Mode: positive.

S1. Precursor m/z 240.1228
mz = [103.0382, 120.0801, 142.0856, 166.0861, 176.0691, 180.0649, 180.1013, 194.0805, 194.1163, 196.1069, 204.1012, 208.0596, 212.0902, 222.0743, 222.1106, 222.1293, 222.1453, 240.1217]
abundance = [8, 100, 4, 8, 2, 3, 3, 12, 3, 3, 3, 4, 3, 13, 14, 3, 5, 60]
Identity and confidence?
Likely formula C12H17NO4 ([M+H]+, ion C12H18NO4+). Elutes at 1.8 min.
Peak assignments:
  103.0382 C4H7O3+
  120.0801 C8H10N+
  166.0861 C9H12NO2+ (loss of C3H6O2)
  194.0805 C10H12NO3+ (loss of C2H6O)
  222.1106 C12H16NO3+ (loss of H2O)
  240.1217 C12H18NO4+ precursor
Structure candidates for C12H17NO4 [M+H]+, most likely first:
  2,3-dihydroxypropyl (2S)-2-amino-3-phenylpropanoate, NC(Cc1ccccc1)C(=O)OCC(O)CO 0.42
  NC(Cc1ccccc1)C(=O)OC(CO)CO (in silico) 0.04
  not listed 0.54

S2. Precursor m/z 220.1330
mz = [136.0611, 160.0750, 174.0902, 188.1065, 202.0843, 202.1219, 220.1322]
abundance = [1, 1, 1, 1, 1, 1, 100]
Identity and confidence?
Likely formula C13H17NO2 ([M+H]+, ion C13H18NO2+). This scan alone may not settle the call. Elutes at 0.7 min.
Peak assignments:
  160.0750 C10H10NO+ (loss of C3H8O)
  174.0902 C11H12NO+ (loss of C2H6O)
  188.1065 C12H14NO+ (loss of CH4O)
  202.1219 C13H16NO+ (loss of H2O)
  220.1322 C13H18NO2+ precursor

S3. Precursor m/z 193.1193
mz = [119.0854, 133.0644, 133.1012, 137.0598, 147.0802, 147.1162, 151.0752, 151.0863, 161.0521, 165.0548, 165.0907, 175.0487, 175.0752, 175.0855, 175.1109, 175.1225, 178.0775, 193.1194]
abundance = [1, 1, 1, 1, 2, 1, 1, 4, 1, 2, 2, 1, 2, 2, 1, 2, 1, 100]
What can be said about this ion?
Small ions: 151.0863 C8H11N2O+, 119.0854 C9H11+. Elutes at 2.5 min.

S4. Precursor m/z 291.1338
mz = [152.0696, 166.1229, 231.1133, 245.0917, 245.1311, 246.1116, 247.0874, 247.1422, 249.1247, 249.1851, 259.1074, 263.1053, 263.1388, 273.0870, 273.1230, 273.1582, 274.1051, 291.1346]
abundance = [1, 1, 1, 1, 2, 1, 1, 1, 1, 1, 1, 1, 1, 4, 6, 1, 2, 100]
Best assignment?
Losses from the precursor: H2O to 273.1230, CO to 263.1388, CO2 to 247.1422, CH3NO to 246.1116. Small ions: 152.0696 C8H10NO2+. Elutes at 2.3 min.

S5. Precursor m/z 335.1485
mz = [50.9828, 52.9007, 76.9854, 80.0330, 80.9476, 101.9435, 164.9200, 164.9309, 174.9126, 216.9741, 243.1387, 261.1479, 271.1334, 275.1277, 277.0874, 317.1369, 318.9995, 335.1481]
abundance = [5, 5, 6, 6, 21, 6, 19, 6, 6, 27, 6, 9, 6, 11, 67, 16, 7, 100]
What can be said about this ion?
Losses from the precursor: H2O to 317.1369, C2H4O2 to 275.1277, C2H2O3 to 261.1479. Elutes at 0.6 min.

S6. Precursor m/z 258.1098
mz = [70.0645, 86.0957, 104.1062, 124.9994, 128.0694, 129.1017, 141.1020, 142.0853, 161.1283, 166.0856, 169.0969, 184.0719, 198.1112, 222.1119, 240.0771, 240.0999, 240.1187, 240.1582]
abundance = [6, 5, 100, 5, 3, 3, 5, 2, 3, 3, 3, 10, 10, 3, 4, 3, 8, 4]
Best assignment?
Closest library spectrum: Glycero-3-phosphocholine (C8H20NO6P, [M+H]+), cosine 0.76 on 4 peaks; too weak to name it. Ranked ion formulas (unconfirmed): C8H21NO6P+, score 0.63. The first would be C8H20NO6P as [M+H]+. Under C8H21NO6P+: main product ions: 184.0719 C5H15NO4P+, 124.9994 C2H6O4P+, 104.1062 C5H14NO+, 86.0957 C5H12N+, 70.0645 C4H8N+. Elutes at 0.6 min.

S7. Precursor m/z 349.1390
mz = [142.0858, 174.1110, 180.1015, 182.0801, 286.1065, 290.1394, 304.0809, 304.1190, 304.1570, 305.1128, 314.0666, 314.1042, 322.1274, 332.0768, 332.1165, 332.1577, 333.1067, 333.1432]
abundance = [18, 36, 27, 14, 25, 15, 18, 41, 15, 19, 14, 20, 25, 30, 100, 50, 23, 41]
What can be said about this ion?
Losses from the precursor: HCN to 322.1274, C2H7N to 304.0809. Small ions: 142.0858 C7H12NO2+. Elutes at 2.2 min.

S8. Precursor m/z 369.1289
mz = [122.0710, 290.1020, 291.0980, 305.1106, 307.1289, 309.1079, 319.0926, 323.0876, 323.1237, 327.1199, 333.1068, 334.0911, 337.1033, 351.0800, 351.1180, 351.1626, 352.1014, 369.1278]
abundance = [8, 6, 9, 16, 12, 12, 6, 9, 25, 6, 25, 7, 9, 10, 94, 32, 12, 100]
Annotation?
Likely formula C16H20N2O8 ([M+H]+, ion C16H21N2O8+). This scan alone may not settle the call. Elutes at 1.5 min.
Peak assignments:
  290.1020 C15H16NO5+ (loss of CH5NO3)
  333.1068 C16H17N2O6+ (loss of 2 H2O)
  334.0911 C16H16NO7+ (loss of H2O + NH3)
  351.1180 C16H19N2O7+ (loss of H2O)
  352.1014 C16H18NO8+ (loss of NH3)
  369.1278 C16H21N2O8+ precursor

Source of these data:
Source given for the study: environmental samples
Instrument: LTQ Orbitrap Elite
Material: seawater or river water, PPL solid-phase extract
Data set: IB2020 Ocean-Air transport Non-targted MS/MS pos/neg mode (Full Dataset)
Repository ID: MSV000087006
